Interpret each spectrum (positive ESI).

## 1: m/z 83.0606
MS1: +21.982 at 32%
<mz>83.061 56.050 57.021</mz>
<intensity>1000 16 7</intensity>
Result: C4H7N2+; most likely C4H6N2 as [M+H]+. No structure assigned. This scan alone may not settle the call. Confidence 0.79. Retention 454 s. Collision energy 30.
Chance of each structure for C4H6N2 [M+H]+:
Fomepizole, Cc1cn[nH]c1 0.29
4-methylimidazole, Cc1cnc[nH]1 0.04
1-Methylimidazole, Cn1ccnc1 0.04
something else 0.63
Peak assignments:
56.050 = C3H6N+ loss of HCN
83.061 = precursor

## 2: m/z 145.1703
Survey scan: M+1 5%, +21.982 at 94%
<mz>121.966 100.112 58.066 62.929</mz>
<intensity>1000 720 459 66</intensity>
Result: Ion formula probably C8H21N2+. Confidence 0.71. Retention 452 s. Collision energy 30.
Chance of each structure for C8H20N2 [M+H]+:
1-N,1-N,3-N,3-N-tetramethylbutane-1,3-diamine, CC(CCN(C)C)N(C)C 0.10
N',N'-dimethylhexane-1,6-diamine, CN(C)CCCCCCN 0.07
N,N'-diethylbutane-1,4-diamine, CCNCCCCNCC 0.04
something else 0.79
Peak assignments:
58.066 = C3H8N+ loss of C5H13N
100.112 = C6H14N+ loss of C2H7N

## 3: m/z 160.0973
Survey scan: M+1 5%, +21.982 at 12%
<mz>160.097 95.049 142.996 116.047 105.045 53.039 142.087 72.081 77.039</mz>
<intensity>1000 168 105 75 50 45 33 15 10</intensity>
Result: Ion formula probably C7H14NO3+. Confidence 0.80. Retention 451 s. Collision energy 30.
Peak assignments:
53.039 = C4H5+
72.081 = C4H10N+ loss of C3H4O3
77.039 = C6H5+ loss of CH9NO3
95.049 = C6H7O+ loss of CH7NO2
142.087 = C7H12NO2+ loss of H2O
160.097 = precursor

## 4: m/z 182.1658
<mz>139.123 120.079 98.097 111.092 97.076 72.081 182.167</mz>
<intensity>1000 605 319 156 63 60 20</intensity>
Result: C10H20N3+; most likely C10H19N3 as [M+H]+. No structure assigned. Confidence 0.78. The spectrum may be mixed. Retention 454 s. Collision energy 30.
Peak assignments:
72.081 = C4H10N+
97.076 = C5H9N2+ loss of C5H11N
98.097 = C6H12N+ loss of C4H8N2
111.092 = C6H11N2+ loss of C4H9N
139.123 = C8H15N2+ loss of C2H5N
182.167 = precursor

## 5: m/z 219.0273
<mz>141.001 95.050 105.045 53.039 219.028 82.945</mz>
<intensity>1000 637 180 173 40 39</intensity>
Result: By mass alone: 95.050 C6H7O+, 53.039 C4H5+. No formula scored well. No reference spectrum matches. Retention 453 s. Collision energy 30.

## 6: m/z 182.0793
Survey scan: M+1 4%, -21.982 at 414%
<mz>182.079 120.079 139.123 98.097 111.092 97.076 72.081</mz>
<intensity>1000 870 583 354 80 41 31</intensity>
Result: Ion formula probably C7H13NNaO3+. Confidence 0.65. Retention 452 s. Collision energy 30.
Peak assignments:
98.097 = C6H12N+ loss of CHNaO3
120.079 = C6H11NNa+ loss of CH2O3
182.079 = precursor

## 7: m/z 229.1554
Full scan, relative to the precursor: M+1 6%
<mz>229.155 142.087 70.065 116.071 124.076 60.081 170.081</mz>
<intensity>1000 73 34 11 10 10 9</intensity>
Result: Tentatively Tmap, CC(C(=O)N1CCCC1C(=O)[O-])[N+](C)(C)C (C11H21N2O3, [M]+). Confidence 0.70. Retention 453 s. Collision energy 30.
Chance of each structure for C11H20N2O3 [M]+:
Tmap, CC(C(=O)N1CCCC1C(=O)[O-])[N+](C)(C)C 0.70
something else 0.30
Peak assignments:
60.081 = C3H10N+
70.065 = C4H8N+
116.071 = C5H10NO2+
124.076 = C7H10NO+
142.087 = C7H12NO2+ loss of C4H9NO
170.081 = C8H12NO3+ loss of C3H9N
229.155 = precursor

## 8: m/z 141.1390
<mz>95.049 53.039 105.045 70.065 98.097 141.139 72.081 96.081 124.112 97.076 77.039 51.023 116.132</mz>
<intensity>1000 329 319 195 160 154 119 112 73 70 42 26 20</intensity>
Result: C8H17N2+; most likely C8H16N2 as [M+H]+. No structure assigned. Much of the strong signal is not assigned to this ion. The spectrum may be mixed. Retention 451 s. Collision energy 30.

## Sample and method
Species: Homo sapiens
Acquired on: Thermo Q Exactive Plus Orbitrap
Study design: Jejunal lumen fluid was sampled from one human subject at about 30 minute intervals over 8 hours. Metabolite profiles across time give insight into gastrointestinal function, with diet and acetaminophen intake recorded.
Time: time point 6
Method: HILIC, positive mode
Material: jejunum lumen supernatant
Run details: factor: Time point 6
Dataset: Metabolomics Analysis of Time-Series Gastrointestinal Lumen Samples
